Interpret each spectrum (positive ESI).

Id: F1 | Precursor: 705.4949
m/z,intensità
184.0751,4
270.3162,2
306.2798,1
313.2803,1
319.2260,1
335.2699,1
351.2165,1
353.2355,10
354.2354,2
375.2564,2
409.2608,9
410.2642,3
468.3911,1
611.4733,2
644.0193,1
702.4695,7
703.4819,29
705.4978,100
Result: C39H70NaO9+; most likely C39H70O9 as [M+Na]+. No structure assigned. Observed at 7.8 min.

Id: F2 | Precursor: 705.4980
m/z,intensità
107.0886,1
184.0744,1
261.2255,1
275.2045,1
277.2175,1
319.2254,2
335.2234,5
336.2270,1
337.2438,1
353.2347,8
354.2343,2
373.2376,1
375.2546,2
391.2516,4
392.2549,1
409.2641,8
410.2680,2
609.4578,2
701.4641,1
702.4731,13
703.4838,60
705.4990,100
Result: C39H70NaO9+; most likely C39H70O9 as [M+Na]+. No structure assigned. Observed at 8.3 min.

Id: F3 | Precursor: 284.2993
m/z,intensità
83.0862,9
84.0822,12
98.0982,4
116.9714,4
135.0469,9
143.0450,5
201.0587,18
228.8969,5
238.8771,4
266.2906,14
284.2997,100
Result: Small ions: 84.0822 C5H10N+, 83.0862 C6H11+. Observed at 9.8 min.

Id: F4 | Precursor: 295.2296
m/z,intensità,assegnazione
67.0553,11,C5H7+
79.0552,22,C6H7+
81.0348,42,C5H5O+
81.0717,29,
83.0496,17,C5H7O+
91.0554,24,C7H7+
93.0717,40,
95.0510,34,
95.0864,23,C7H11+
105.0703,35,C8H9+ (C10H22O3 lost)
107.0495,8,C7H7O+ (C11H24O2 lost)
107.0865,28,C8H11+ (C10H20O3 lost)
109.0656,15,C7H9O+ (C11H22O2 lost)
109.1016,24,C8H13+ (C10H18O3 lost)
119.0875,26,
121.1010,18,C9H13+ (C9H18O3 lost)
123.0819,11,C8H11O+ (C10H20O2 lost)
123.1177,9,C9H15+ (C9H16O3 lost)
125.0978,8,
129.0707,8,C10H9+ (C8H22O3 lost)
131.0848,10,C10H11+ (C8H20O3 lost)
133.1023,28,C10H13+ (C8H18O3 lost)
135.0808,8,C9H11O+ (C9H20O2 lost)
135.1180,18,C10H15+ (C8H16O3 lost)
145.1044,13,
147.1187,19,
151.1134,100,C10H15O+ (C8H16O2 lost)
152.1167,8,
153.1289,17,C10H17O+ (C8H14O2 lost)
161.1346,26,
163.1127,16,C11H15O+ (C7H16O2 lost)
165.1290,49,C11H17O+ (C7H14O2 lost)
175.1488,8,C13H19+ (C5H12O3 lost)
179.1445,23,C12H19O+ (C6H12O2 lost)
249.2218,19,C17H29O+ (CH2O2 lost)
277.2173,27,C18H29O2+ (H2O lost)
Result: Likely the lipid FA 18:3;O (C18H30O3, [M+H]+). Confidence 0.70. Observed at 7.3 min.

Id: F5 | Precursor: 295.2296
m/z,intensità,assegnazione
67.0565,9,
79.0568,19,
81.0336,12,C5H5O+
81.0715,40,
91.0549,36,C7H7+
93.0711,91,C7H9+
95.0496,21,C6H7O+
95.0870,47,C7H11+
97.0659,18,C6H9O+ (C12H22O2 lost)
99.0809,16,C6H11O+ (C12H20O2 lost)
105.0460,19,
105.0707,19,C8H9+ (C10H22O3 lost)
107.0870,32,C8H11+ (C10H20O3 lost)
109.0646,16,C7H9O+ (C11H22O2 lost)
109.1020,18,C8H13+ (C10H18O3 lost)
119.0873,33,
121.1033,23,
123.0816,14,C8H11O+ (C10H20O2 lost)
133.0997,17,
135.1193,41,
137.0972,18,C9H13O+ (C9H18O2 lost)
145.1024,12,C11H13+ (C7H18O3 lost)
147.1172,13,C11H15+ (C7H16O3 lost)
151.1138,100,
153.1306,31,
159.1164,12,C12H15+ (C6H16O3 lost)
161.0948,12,
161.1334,24,C12H17+ (C6H14O3 lost)
163.1133,21,C11H15O+ (C7H16O2 lost)
165.1294,16,
167.1077,10,C10H15O2+ (C8H16O lost)
179.1441,74,C12H19O+ (C6H12O2 lost)
180.1497,14,
221.1587,10,
277.2196,29,
293.1783,14,
Result: Composition C18H31O3+; not identified further. Confidence 1.00. Observed at 7.2 min.

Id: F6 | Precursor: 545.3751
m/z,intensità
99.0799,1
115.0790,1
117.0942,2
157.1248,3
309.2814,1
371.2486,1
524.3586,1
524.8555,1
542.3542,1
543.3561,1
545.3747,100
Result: Tentative composition C35H49N2O3+. Observed at 9.3 min.

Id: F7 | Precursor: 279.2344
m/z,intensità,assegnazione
67.0553,20,C5H7+
79.0559,15,
81.0715,72,
82.0730,5,
91.0549,12,C7H7+ (C11H24O2 lost)
93.0707,30,C7H9+ (C11H22O2 lost)
95.0512,4,
95.0866,100,C7H11+ (C11H20O2 lost)
96.0889,7,
104.1078,7,
105.0722,15,
107.0860,28,C8H11+ (C10H20O2 lost)
109.1017,30,C8H13+ (C10H18O2 lost)
117.0716,7,
119.0861,9,C9H11+ (C9H20O2 lost)
121.1026,18,C9H13+ (C9H18O2 lost)
123.0843,5,
123.1178,15,C9H15+ (C9H16O2 lost)
131.0854,19,C10H11+ (C8H20O2 lost)
133.1026,17,C10H13+ (C8H18O2 lost)
135.0802,6,C9H11O+ (C9H20O lost)
135.1184,25,C10H15+ (C8H16O2 lost)
137.1315,11,C10H17+ (C8H14O2 lost)
145.1019,11,C11H13+ (C7H18O2 lost)
147.1173,16,C11H15+ (C7H16O2 lost)
149.0983,7,
149.1341,13,C11H17+ (C7H14O2 lost)
159.1170,11,
161.1343,5,
163.1147,5,
173.1340,14,
184.0733,9,
191.1457,5,
209.1539,5,C13H21O2+ (C5H10 lost)
219.1773,6,
279.2346,7,C18H31O2+ precursor
Result: Likely the lipid FA 18:3 (C18H30O2, [M+H]+). Confidence 0.81. Observed at 7.2 min.

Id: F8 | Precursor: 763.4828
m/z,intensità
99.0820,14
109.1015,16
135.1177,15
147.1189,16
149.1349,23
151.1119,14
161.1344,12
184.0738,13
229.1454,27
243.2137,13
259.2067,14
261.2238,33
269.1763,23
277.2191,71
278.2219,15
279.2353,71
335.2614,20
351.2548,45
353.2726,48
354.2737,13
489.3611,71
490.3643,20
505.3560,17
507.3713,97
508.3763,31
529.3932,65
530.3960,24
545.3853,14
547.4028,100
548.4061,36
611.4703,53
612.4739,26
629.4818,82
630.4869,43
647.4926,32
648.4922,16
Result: Small ions: 135.1177 C10H15+, 109.1015 C8H13+, 99.0820 C6H11O+. Observed at 7.4 min.

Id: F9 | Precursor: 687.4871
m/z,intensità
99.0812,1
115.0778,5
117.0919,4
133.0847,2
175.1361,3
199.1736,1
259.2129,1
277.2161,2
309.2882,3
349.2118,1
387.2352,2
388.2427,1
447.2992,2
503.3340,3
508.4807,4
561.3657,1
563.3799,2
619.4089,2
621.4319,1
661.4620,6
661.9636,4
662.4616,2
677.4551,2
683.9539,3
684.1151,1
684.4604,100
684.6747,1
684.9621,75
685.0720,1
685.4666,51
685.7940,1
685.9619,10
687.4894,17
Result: Tentative composition C39H68NaO8+. This ion alone may not settle the call. Observed at 9.6 min.

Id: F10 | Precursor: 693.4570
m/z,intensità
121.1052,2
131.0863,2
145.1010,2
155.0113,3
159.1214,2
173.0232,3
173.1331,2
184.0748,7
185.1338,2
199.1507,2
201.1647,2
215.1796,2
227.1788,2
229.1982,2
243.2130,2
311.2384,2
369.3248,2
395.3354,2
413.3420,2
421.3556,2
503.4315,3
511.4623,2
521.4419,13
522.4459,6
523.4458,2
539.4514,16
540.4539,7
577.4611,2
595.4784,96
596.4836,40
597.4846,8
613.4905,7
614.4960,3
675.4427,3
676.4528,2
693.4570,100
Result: Tentative composition C39H66O8P+. Observed at 8.5 min.

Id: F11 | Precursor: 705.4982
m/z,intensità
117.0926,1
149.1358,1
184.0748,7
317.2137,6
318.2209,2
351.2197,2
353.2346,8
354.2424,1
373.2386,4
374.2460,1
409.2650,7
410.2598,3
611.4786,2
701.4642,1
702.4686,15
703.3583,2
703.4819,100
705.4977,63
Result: C39H70NaO9+; most likely C39H70O9 as [M+Na]+. No structure assigned. Observed at 8.0 min.

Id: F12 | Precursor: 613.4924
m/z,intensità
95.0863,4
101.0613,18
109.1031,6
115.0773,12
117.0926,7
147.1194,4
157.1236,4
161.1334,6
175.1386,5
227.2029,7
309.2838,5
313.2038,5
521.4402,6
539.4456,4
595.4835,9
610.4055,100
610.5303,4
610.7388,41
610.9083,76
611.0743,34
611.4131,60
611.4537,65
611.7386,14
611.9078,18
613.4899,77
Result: Small ions: 161.1334 C12H17+, 117.0926 C6H13O2+. Observed at 9.4 min.

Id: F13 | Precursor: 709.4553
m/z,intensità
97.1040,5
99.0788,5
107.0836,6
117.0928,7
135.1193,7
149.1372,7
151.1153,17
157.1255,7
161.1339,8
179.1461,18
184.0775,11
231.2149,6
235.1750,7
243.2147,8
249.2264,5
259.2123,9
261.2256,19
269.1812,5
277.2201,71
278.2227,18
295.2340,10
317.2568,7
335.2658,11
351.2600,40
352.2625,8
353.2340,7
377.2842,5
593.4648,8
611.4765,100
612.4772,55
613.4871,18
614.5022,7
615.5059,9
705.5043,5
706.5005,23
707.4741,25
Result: Mass differences fit H3PO4 to 611.4765. Small ions: 161.1339 C12H17+. Observed at 8.7 min.

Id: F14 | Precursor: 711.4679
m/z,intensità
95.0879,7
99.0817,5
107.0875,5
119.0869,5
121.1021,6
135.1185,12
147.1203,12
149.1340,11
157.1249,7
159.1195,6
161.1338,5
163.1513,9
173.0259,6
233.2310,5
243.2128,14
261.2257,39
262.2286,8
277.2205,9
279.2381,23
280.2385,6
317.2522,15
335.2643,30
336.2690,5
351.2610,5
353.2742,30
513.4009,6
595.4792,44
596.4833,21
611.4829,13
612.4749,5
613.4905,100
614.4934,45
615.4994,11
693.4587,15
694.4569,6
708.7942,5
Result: Mass differences fit H2O to 693.4587, H3PO4 to 613.4905. Small ions: 161.1338 C12H17+, 149.1340 C11H17+, 121.1021 C9H13+, 119.0869 C9H11+, 99.0817 C6H11O+. Observed at 9.0 min.

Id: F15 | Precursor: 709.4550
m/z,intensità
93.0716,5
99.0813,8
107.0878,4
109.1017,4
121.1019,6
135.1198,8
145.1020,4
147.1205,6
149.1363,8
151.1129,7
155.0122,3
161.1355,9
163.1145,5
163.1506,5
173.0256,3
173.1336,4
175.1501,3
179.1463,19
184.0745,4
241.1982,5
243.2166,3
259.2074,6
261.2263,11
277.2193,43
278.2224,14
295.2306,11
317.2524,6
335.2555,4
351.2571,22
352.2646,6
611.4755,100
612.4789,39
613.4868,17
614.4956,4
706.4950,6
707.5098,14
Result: Mass differences fit H3PO4 to 611.4755. Small ions: 151.1129 C10H15O+, 121.1019 C9H13+, 99.0813 C6H11O+. Observed at 8.7 min.

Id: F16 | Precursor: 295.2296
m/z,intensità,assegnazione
67.0544,9,C5H7+
79.0559,23,
81.0350,8,
81.0712,13,C6H9+
83.0505,11,C5H7O+
91.0556,23,C7H7+
93.0711,37,C7H9+
95.0491,9,C6H7O+
95.0869,25,C7H11+
97.0663,14,
99.0814,9,C6H11O+ (C12H20O2 lost)
105.0449,8,
105.0710,25,C8H9+ (C10H22O3 lost)
107.0871,16,C8H11+ (C10H20O3 lost)
109.0666,7,
109.1024,21,C8H13+ (C10H18O3 lost)
117.0697,7,C9H9+ (C9H22O3 lost)
119.0866,20,C9H11+ (C9H20O3 lost)
121.1029,14,
127.1126,7,C8H15O+ (C10H16O2 lost)
131.0865,8,C10H11+ (C8H20O3 lost)
133.1034,12,
135.1183,16,C10H15+ (C8H16O3 lost)
137.0981,10,
145.1030,9,
147.1191,13,
149.1340,9,C11H17+ (C7H14O3 lost)
151.1134,100,C10H15O+ (C8H16O2 lost)
152.1170,12,
153.1297,26,
161.1341,17,C12H17+ (C6H14O3 lost)
163.1133,37,C11H15O+ (C7H16O2 lost)
165.1298,11,
179.1436,30,C12H19O+ (C6H12O2 lost)
189.1286,6,
277.2192,25,
Result: C18H31O3+; most likely C18H30O3 as [M+H]+. No structure assigned. Confidence 0.82. Observed at 7.3 min.

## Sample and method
Source given for the study: food metagenome
MS platform: maXis
Study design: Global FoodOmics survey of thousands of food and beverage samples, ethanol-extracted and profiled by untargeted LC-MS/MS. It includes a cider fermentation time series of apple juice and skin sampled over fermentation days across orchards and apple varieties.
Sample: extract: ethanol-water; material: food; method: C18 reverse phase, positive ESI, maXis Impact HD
Dataset: GFOP - Food - Plate1-26;28
Tags: Food, Global FoodOmics, GFOP, Beverage
